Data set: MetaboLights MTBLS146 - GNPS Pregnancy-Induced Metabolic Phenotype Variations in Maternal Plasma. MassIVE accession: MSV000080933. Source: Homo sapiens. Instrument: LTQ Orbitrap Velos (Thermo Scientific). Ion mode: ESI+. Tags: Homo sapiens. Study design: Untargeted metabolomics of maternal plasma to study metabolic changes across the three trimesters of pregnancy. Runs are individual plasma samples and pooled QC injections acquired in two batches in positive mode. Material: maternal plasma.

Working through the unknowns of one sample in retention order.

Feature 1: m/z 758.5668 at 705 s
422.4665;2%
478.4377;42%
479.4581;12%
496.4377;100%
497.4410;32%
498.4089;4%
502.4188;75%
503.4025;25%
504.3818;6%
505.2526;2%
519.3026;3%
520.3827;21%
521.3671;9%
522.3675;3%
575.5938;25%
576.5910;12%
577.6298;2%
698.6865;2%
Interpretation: Best ion formula, uncertain: C42H81NO8P+. This scan alone may not settle the call.

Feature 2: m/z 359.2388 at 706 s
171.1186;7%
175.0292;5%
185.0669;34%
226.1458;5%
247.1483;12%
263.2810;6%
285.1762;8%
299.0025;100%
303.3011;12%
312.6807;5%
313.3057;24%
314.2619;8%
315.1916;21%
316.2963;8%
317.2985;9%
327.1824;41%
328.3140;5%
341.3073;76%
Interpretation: Reads as siloxane background ion. This scan alone may not settle the call.

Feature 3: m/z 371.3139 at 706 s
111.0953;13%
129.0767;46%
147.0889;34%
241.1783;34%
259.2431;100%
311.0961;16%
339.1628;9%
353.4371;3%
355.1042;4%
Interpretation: Best ion formula, uncertain: C22H43O4+. This scan alone may not settle the call.
Annotated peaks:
  241.1783 C14H25O3+
  259.2431 C19H31+

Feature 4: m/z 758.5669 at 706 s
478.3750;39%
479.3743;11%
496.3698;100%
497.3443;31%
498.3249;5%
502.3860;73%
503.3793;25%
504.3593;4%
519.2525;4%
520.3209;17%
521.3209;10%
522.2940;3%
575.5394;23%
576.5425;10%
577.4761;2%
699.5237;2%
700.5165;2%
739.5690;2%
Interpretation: Best ion formula, uncertain: C42H81NO8P+. This scan alone may not settle the call.

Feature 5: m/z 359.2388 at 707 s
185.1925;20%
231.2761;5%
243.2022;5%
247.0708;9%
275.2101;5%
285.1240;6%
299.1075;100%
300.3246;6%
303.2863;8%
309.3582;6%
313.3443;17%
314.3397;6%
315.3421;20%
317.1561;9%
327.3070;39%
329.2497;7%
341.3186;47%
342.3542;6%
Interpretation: Reads as siloxane background ion. This scan alone may not settle the call.

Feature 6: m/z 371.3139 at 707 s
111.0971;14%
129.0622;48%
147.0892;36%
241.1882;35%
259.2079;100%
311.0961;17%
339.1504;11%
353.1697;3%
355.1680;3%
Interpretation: Best ion formula, uncertain: C22H43O4+. This scan alone may not settle the call. Much of the strong signal is not assigned to this ion.

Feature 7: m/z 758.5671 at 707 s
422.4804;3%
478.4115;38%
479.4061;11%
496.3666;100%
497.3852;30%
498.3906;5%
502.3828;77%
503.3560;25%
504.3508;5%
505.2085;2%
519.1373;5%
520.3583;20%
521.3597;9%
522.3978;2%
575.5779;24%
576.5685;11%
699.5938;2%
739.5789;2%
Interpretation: Best ion formula, uncertain: C42H81NO8P+. This scan alone may not settle the call.

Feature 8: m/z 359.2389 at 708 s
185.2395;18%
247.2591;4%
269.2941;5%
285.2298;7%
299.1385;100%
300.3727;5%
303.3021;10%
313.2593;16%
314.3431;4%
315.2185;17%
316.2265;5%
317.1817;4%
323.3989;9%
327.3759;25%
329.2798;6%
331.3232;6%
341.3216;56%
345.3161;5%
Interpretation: Reads as siloxane background ion. This scan alone may not settle the call.

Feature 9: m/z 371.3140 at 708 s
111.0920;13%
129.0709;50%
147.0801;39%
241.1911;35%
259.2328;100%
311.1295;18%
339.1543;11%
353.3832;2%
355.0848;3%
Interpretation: Best ion formula, uncertain: C22H43O4+. This scan alone may not settle the call. Much of the strong signal is not assigned to this ion.

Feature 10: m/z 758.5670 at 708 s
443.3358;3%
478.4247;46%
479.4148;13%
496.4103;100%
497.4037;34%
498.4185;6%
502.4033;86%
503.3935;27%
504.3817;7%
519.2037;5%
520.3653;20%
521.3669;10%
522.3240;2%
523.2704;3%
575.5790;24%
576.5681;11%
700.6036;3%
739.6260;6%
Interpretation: Best ion formula, uncertain: C42H81NO8P+. This scan alone may not settle the call.
Annotated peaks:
  478.4247 C30H56NO3+
  496.4103 C26H59NO5P+
  498.4185 C29H56NO5+
  502.4033 C28H57NO4P+
  504.3817 C27H55NO5P+
  575.5790 C39H75O2+

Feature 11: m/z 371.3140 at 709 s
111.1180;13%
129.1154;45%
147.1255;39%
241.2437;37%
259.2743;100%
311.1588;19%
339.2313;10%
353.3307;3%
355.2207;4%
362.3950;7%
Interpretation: Best ion formula, uncertain: C22H43O4+. This scan alone may not settle the call. Much of the strong signal is not assigned to this ion.

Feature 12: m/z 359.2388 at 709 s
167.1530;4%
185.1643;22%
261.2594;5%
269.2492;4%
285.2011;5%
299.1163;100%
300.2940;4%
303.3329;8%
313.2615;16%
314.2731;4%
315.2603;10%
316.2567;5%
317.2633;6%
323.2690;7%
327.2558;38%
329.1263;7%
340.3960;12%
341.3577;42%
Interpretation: Reads as siloxane background ion. This scan alone may not settle the call.

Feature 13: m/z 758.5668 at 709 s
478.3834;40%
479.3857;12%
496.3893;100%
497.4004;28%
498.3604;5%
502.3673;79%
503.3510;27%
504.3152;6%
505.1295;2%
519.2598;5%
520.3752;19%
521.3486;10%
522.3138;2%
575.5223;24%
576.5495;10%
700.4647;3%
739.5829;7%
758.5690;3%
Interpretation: Best ion formula, uncertain: C42H81NO8P+.
Annotated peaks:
  502.3673 C27H53NO5P+
  503.3510 C27H52O6P+
  520.3752 C27H55NO6P+
  758.5690 C42H81NO8P+ precursor

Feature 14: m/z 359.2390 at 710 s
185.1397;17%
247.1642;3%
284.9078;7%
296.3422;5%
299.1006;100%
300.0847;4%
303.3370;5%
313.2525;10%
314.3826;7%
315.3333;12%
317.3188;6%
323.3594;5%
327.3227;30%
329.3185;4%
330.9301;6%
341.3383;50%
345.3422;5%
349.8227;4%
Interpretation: Reads as siloxane background ion. This scan alone may not settle the call.

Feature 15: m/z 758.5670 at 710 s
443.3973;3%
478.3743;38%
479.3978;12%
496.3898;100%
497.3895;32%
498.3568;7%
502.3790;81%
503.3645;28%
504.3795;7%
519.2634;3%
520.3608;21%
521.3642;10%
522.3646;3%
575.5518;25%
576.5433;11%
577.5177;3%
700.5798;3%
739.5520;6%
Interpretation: Best ion formula, uncertain: C42H81NO8P+. This scan alone may not settle the call.
Annotated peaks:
  496.3898 C29H55NO3P+
  498.3568 C24H53NO7P+
  504.3795 C27H55NO5P+
  575.5518 C35H76O3P+
  576.5433 C34H75NO3P+

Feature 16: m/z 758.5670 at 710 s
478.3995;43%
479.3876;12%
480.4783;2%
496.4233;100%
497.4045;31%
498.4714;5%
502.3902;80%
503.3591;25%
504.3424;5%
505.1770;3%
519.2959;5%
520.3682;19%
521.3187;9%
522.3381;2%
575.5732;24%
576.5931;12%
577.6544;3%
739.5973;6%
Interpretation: Best ion formula, uncertain: C42H81NO8P+. This scan alone may not settle the call.
Annotated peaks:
  478.3995 C26H57NO4P+
  479.3876 C26H56O5P+
  498.4714 C34H60NO+
  504.3424 C26H51NO6P+
  521.3187 C26H50O8P+

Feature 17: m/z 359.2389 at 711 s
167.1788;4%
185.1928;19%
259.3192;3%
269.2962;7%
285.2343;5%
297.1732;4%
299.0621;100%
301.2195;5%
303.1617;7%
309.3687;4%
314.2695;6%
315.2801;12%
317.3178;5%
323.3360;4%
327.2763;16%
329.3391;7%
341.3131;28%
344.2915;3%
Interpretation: Reads as siloxane background ion. This scan alone may not settle the call.

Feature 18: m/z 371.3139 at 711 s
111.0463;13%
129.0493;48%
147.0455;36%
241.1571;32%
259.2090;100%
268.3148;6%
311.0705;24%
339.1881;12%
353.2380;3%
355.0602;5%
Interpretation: Best ion formula, uncertain: C22H43O4+. This scan alone may not settle the call. Much of the strong signal is not assigned to this ion.

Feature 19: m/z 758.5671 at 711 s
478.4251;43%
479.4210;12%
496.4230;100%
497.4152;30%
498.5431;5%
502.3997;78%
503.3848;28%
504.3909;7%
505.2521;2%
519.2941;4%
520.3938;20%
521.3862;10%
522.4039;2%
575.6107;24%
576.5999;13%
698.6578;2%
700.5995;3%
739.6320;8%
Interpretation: Best ion formula, uncertain: C42H81NO8P+. This scan alone may not settle the call.
Annotated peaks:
  478.4251 C30H56NO3+
  479.4210 C27H60O4P+
  502.3997 C28H57NO4P+
  503.3848 C28H56O5P+
  575.6107 C40H79O+

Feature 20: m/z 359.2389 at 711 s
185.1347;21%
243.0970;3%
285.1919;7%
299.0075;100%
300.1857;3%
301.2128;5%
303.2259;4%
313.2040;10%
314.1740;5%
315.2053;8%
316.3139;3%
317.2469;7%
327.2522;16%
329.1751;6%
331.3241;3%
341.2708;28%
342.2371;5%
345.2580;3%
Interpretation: Reads as siloxane background ion. This scan alone may not settle the call.

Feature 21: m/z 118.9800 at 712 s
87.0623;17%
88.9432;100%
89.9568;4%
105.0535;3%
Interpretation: Reads as inorganic or metal-containing ion. This scan alone may not settle the call.

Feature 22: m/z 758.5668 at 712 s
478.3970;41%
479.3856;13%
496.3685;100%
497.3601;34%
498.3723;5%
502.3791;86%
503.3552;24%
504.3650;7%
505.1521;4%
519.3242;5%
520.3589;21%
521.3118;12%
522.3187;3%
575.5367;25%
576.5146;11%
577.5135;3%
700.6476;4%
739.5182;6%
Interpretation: Best ion formula, uncertain: C42H81NO8P+. This scan alone may not settle the call.
Annotated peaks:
  479.3856 C26H56O5P+
  497.3601 C25H54O7P+

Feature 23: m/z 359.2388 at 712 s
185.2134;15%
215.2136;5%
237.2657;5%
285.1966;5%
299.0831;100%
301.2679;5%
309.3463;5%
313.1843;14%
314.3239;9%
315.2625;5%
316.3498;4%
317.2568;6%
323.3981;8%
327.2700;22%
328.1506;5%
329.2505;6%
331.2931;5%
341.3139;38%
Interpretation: Reads as siloxane background ion. This scan alone may not settle the call.

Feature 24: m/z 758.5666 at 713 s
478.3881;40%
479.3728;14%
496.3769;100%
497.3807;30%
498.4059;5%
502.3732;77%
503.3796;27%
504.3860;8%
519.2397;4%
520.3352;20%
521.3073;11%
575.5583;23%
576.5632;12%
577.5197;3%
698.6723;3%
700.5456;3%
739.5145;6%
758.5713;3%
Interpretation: Best ion formula, uncertain: C42H81NO8P+. This scan alone may not settle the call.
Annotated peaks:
  478.3881 C29H52NO4+
  479.3728 C29H51O5+
  496.3769 C25H55NO6P+
  498.4059 C29H57NO3P+
  520.3352 C26H51NO7P+
  575.5583 C35H76O3P+
  758.5713 C42H81NO8P+ precursor

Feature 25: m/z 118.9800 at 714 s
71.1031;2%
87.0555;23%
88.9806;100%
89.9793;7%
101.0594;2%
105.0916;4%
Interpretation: Reads as inorganic or metal-containing ion. This scan alone may not settle the call.
